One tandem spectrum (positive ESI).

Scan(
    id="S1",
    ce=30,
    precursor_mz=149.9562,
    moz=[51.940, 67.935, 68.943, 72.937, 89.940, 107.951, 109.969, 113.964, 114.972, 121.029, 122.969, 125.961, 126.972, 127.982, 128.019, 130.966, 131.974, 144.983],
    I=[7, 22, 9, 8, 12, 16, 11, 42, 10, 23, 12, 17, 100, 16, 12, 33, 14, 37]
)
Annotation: Reads as inorganic or metal-containing ion. tR 0.2 min.

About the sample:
Species: Thermus thermophilus
MS platform: Thermo Orbitrap Exploris 120
Treatment: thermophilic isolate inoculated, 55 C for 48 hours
Strain: isolate AR1
Method: positive ion mode
Material: sterilized milk culture
Group: thermophile
This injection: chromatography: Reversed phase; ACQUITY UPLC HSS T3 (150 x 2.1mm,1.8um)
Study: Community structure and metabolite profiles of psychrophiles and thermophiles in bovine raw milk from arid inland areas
